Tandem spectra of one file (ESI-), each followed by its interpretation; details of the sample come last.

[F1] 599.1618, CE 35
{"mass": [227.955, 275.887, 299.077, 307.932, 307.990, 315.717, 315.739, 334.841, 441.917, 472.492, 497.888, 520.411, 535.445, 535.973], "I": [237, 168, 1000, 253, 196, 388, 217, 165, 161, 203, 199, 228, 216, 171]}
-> Ion formula probably C26H31O16-. Some main peaks are unassigned, so the spectrum may be mixed. Retention time: 1814 s.

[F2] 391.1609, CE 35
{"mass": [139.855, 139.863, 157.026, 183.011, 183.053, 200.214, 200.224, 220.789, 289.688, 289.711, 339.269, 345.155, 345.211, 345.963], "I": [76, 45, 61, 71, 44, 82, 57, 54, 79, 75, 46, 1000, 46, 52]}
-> Ion formula probably C17H27O10-. (p = 0.54). Retention time: 1985 s.
Peak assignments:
  345.155 C16H25O8-

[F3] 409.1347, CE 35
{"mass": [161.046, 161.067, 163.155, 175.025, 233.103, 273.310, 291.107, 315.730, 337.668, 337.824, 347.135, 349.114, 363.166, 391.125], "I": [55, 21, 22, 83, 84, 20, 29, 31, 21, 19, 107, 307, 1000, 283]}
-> Mass differences fit H2O to 391.125, C2H4O2 to 349.114. Retention time: 1781 s.

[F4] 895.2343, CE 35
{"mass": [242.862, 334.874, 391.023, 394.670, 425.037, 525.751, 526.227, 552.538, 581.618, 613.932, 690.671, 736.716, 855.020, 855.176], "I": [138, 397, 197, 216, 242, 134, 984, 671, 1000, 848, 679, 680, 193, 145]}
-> Ion formula C36H47O26-; adduct and structure open. This ion alone may not settle the call. Some main peaks are unassigned, so the spectrum may be mixed. Retention time: 1948 s.

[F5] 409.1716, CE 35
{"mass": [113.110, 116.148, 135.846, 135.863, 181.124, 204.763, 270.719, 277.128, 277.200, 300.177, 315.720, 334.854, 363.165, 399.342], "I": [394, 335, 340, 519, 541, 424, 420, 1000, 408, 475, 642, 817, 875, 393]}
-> Ion formula probably C17H29O11-. Some main peaks are unassigned, so the spectrum may be mixed. Retention time: 1896 s.

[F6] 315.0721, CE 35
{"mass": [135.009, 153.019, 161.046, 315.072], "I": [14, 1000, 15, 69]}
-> Ion C13H15O9-, likely [M-H]- of C13H16O9; structure open. (p = 0.84). Retention time: 2069 s.
Candidates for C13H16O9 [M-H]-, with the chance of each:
  2,3-dihydroxybenzoic acid 3-O-glucoside, O=C(O)c1cccc(OC2OC(CO)C(O)C(O)C2O)c1O: 0.09
  Gentisoyl glucoside, O=C(OC1OC(CO)C(O)C(O)C1O)c1cc(O)ccc1O: 0.05
  Protocatechuic acid 4-O-beta-glucoside, O=C(O)c1ccc(OC2OC(CO)C(O)C(O)C2O)c(O)c1: 0.03
  other: 0.83
Peak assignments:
  315.072 precursor
  153.019 C7H5O4-

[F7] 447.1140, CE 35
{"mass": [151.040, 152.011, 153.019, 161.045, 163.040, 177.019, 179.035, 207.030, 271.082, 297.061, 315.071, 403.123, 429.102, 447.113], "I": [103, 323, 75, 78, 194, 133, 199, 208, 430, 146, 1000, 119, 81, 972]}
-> Tentatively O=C(O)c1cc(OC2OC(CO)C(O)C(O)C2OC2OCC(O)(CO)C2O)ccc1O or a related isomer (C18H24O13, [M-H]-). (p = 0.51). Retention time: 1943 s.
Candidates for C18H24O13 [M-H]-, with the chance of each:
  O=C(O)c1cc(OC2OC(CO)C(O)C(O)C2OC2OCC(O)(CO)C2O)ccc1O: 0.34
  other: 0.66
Peak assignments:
  447.113 precursor
  429.102 C18H21O12-
  403.123 C17H23O11-
  315.071 C13H15O9-
  297.061 C13H13O8-
  271.082 C12H15O7-
  207.030 C10H7O5-
  179.035 C9H7O4-
  177.019 C9H5O4-
  163.040 C9H7O3-
  161.045 C6H9O5-
  153.019 C7H5O4-
  152.011 C7H4O4-•
  151.040 C8H7O3-

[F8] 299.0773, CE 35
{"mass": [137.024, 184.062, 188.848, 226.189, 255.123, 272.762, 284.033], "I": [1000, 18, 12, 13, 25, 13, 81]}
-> Ion C13H15O8-, likely [M-H]- of C13H16O8; structure open. (p = 0.82). Retention time: 1785 s.
Peak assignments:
  137.024 C7H5O3-

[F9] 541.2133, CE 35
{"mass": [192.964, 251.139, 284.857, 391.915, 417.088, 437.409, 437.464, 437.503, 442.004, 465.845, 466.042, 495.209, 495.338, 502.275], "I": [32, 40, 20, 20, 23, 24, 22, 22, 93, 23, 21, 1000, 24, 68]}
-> Ion formula probably C22H37O15-. This scan alone may not settle the call. (p = 0.78). Retention time: 1788 s.
Peak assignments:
  495.209 C21H35O13-

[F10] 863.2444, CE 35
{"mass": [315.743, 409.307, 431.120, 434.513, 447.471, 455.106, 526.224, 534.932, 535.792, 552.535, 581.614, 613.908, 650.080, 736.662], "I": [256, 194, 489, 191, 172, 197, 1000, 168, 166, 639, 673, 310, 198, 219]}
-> Ion formula probably C36H47O24-. Some main peaks are unassigned, so the spectrum may be mixed. Retention time: 1860 s.

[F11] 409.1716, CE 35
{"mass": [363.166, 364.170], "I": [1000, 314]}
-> Ion formula probably C17H29O11-. (p = 0.81). Retention time: 1847 s.
Peak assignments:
  363.166 C16H27O9-

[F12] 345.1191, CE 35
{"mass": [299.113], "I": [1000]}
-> Ion formula C15H21O9-; adduct and structure open. This scan alone may not settle the call. (p = 0.93). Retention time: 2065 s.
Peak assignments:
  299.113 C14H19O7-

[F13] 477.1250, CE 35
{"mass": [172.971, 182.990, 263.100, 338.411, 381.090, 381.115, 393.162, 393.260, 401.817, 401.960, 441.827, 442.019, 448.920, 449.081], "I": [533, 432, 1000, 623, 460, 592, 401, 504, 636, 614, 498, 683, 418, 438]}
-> Ion formula C19H25O14-; adduct and structure open. This ion alone may not settle the call. Some main peaks are unassigned, so the spectrum may be mixed. Retention time: 1856 s.

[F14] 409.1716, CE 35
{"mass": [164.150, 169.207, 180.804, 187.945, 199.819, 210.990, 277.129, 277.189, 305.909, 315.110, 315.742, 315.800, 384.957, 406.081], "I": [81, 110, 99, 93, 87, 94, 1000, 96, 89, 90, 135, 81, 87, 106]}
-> Mass differences fit C5H8O4 to 277.129. Retention time: 1970 s.

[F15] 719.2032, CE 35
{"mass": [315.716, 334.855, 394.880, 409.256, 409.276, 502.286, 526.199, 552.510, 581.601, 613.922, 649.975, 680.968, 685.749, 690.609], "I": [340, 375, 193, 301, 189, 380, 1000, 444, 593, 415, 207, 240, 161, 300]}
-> Ion formula C30H39O20-; adduct and structure open. This ion alone may not settle the call. Some main peaks are unassigned, so the spectrum may be mixed. Retention time: 2002 s.

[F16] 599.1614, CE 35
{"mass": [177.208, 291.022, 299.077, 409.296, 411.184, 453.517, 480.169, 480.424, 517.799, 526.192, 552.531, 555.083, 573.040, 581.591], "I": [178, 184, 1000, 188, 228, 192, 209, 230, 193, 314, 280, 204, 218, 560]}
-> Ion formula probably C26H31O16-. Some main peaks are unassigned, so the spectrum may be mixed. Retention time: 2154 s.

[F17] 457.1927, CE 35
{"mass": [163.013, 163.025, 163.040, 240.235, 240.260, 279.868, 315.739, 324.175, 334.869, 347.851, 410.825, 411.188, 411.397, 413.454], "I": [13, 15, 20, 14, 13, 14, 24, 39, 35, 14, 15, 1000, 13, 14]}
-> Ion formula probably C18H33O13-. Likely class: Fatty Acyls. (p = 0.79). Retention time: 1917 s.
Peak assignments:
  411.188 C17H31O11-

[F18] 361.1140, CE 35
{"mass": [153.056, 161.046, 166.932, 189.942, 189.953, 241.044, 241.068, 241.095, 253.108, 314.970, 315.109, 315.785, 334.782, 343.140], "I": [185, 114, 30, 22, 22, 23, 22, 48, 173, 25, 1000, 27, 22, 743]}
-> Mass differences fit CH2O2 to 315.109. Retention time: 1803 s.

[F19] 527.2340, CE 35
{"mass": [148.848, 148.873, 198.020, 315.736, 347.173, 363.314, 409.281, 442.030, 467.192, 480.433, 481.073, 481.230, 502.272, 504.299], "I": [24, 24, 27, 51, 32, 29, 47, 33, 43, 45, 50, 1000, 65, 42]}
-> Ion formula probably C22H39O14-. (p = 0.87). Retention time: 2061 s.
Peak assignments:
  481.230 C21H37O12-

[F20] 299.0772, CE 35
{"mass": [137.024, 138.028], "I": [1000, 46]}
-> Ion C13H15O8-, likely [M-H]- of C13H16O8; structure open. (p = 0.99). Retention time: 2152 s.
Peak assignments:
  137.024 C7H5O3-

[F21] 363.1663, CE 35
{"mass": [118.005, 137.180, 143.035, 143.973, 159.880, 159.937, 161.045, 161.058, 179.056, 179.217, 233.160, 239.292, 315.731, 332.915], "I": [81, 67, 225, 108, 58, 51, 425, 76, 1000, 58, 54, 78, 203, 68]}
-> Ion formula probably C16H27O9-. (p = 0.67). Retention time: 1843 s.
Peak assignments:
  179.056 C6H11O6-
  161.045 C6H9O5-
  143.035 C6H7O4-

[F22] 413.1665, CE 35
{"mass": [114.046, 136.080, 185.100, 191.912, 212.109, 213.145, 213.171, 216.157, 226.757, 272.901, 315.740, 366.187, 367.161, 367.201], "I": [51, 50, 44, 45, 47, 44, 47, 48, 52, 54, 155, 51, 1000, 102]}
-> Ion formula probably C16H29O12-. (p = 0.78). Retention time: 2042 s.
Peak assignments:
  367.161 C15H27O10-

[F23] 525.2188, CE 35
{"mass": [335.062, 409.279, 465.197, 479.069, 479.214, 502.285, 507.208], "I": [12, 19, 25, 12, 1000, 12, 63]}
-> Ion formula probably C22H37O14-. (p = 0.67). Retention time: 2031 s.
Peak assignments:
  507.208 C22H35O13-
  479.214 C21H35O12-

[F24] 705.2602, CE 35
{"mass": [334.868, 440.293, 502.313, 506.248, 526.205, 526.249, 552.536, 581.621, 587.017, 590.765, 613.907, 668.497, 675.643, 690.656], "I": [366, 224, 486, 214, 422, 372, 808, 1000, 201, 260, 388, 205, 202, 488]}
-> Ion formula probably C31H45O18-. This scan alone may not settle the call. Some main peaks are unassigned, so the spectrum may be mixed. Retention time: 1996 s.

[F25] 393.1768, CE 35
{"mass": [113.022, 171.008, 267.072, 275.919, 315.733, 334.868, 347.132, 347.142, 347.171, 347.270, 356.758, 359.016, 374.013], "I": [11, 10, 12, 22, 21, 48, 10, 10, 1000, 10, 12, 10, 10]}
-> Ion formula probably C17H29O10-. This scan alone may not settle the call. (p = 0.80). Retention time: 1963 s.
Peak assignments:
  347.171 C16H27O8-

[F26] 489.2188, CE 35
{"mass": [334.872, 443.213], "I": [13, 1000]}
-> Ion formula C25H29N8OS-; adduct and structure open. This scan alone may not settle the call. Retention time: 1960 s.

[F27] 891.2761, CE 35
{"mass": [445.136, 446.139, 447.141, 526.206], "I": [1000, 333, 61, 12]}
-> Ion formula probably C38H51O24-. This scan alone may not settle the call. (p = 0.74). Retention time: 2111 s.
Peak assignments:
  445.136 C19H25O12-

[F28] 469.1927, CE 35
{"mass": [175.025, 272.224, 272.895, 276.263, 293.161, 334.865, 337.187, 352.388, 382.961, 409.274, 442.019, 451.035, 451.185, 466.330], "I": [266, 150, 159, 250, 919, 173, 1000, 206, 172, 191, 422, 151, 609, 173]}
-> Ion formula probably C19H33O13-. This scan alone may not settle the call. Some main peaks are unassigned, so the spectrum may be mixed. Retention time: 2023 s.

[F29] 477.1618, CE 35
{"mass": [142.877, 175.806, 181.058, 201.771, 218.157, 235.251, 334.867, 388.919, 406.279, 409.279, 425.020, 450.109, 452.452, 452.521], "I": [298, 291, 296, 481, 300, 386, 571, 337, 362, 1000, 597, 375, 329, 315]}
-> Ion formula probably C20H29O13-. This ion alone may not settle the call. Some main peaks are unassigned, so the spectrum may be mixed. Retention time: 2058 s.

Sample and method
Listed for the study as a whole: Petroselinum crispum, blank sample
Acquired on: LTQ-FT (Thermo Fisher Scientific)
Sample metadata: treatment: greenhouse grown, 34S labeled; organism: Petroselinum crispum; tissue: shoot; cultivar: Paramount
Study: LC-MS analysis of parsley
Repository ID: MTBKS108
